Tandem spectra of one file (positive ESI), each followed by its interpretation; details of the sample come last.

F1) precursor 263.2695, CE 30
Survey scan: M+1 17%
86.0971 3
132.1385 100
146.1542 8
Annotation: Possibly a dimer of the ion at 132.1385. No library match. Formula: undetermined. Small ions: 146.1542 C8H20NO+, 132.1385 C7H18NO+. Retention time: 125 s.

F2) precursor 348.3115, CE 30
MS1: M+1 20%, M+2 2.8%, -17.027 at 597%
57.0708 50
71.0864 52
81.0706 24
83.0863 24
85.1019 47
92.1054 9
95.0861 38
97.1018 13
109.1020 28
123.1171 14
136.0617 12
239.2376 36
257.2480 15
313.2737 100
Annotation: Ion formula C19H42NO4+; adduct and structure open. Likely class: Glycerolipids. Retention time: 123 s.

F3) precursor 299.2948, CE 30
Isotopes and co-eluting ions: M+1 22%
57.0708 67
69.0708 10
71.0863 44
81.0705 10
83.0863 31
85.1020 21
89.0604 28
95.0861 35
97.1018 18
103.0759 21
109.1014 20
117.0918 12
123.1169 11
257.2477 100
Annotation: C19H39O2+; most likely C19H38O2 as [M+H]+. No structure assigned. Likely class: Fatty Acyls. Retention time: 124 s.

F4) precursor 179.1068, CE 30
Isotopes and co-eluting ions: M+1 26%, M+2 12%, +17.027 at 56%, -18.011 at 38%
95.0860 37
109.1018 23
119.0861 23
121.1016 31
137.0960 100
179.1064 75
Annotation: C11H15O2+; most likely C11H14O2 as [M+H]+. No structure assigned. Retention time: 122 s.

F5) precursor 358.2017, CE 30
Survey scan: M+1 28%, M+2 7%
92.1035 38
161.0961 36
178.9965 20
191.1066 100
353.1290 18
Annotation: Ion formula C21H28NO4+; adduct and structure open. This scan alone may not settle the call. Retention time: 126 s.

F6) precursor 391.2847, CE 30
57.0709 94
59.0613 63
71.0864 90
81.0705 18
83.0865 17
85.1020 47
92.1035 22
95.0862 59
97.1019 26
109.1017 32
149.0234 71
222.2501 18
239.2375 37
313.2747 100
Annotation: Best ion formula, uncertain: C24H39O4+. The spectrum may be mixed. Retention time: 119 s.
Possible structures for C24H38O4 [M+H]+ (probability): methyl 2-hexadecanoyloxybenzoate, CCCCCCCCCCCCCCCC(=O)Oc1ccccc1C(=O)OC: 13%; other: 87%

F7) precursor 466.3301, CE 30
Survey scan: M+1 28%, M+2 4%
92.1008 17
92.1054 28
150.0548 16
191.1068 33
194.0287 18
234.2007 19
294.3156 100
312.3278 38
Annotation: Best ion formula, uncertain: C23H49NO6P+. This scan alone may not settle the call. Retention time: 126 s.

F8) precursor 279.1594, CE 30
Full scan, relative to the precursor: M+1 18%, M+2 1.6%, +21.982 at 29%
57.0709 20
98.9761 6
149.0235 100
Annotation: Tentatively MEHP, CCCCC(CC)COC(=O)c1ccccc1C(=O)O (C16H22O4, [M+H]+). Likely class: Benzene and substituted derivatives. Retention time: 126 s.
Possible structures for C16H22O4 [M+H]+ (probability): MEHP, CCCCC(CC)COC(=O)c1ccccc1C(=O)O: 54%; Dibutyl phthalate, CCCCOC(=O)c1ccccc1C(=O)OCCCC: 8%; Octyl hydrogen phthalate, CCCCCCCCOC(=O)c1ccccc1C(=O)O: 6%; Diisobutyl phthalate, CC(C)COC(=O)c1ccccc1C(=O)OCC(C)C: 4%; other: 28%

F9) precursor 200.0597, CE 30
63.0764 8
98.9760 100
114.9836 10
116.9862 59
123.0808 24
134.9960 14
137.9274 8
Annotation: Reads as calcium adduct ion (CaC7H14NO3+). The spectrum may be mixed. Retention time: 122 s.

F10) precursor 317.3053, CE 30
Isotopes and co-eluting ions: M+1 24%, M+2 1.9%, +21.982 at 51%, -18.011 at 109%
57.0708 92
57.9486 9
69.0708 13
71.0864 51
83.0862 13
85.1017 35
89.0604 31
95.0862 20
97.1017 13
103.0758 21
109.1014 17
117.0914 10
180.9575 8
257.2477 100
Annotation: Best ion formula, uncertain: C19H41O3+. Retention time: 124 s.

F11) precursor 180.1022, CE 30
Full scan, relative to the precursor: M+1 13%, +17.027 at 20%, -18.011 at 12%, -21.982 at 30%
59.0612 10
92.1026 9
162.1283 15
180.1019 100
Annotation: Best ion formula, uncertain: C10H14NO2+. Retention time: 121 s.

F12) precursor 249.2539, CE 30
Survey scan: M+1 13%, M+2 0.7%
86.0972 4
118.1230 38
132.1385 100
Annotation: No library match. Formula: undetermined. Small ions: 132.1385 C7H18NO+, 118.1230 C6H16NO+. Retention time: 125 s.

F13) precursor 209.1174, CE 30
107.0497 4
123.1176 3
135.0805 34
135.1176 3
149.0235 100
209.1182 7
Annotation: Ion formula C12H17O3+; adduct and structure open. Some main peaks are unassigned, so the spectrum may be mixed. The spectrum may be mixed. Retention time: 123 s.

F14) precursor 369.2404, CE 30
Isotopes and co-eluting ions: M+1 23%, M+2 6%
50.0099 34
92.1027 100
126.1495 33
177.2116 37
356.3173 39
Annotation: Ion formula C19H38KO4+; adduct and structure open. This ion alone may not settle the call. Some main peaks are unassigned, so the spectrum may be mixed. Retention time: 123 s.

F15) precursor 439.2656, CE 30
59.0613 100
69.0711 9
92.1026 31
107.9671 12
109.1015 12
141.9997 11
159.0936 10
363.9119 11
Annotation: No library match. Formula: undetermined. Small ions: 109.1015 C8H13+, 59.0613 C2H7N2+. The spectrum may be mixed. Retention time: 120 s.

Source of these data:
Sample origin: Homo sapiens
MS platform: Thermo Q Exactive Orbitrap
Strain: A375
Extract: methanol
Method: positive ion mode, C18 reversed phase
Material: melanoma cells
Sample: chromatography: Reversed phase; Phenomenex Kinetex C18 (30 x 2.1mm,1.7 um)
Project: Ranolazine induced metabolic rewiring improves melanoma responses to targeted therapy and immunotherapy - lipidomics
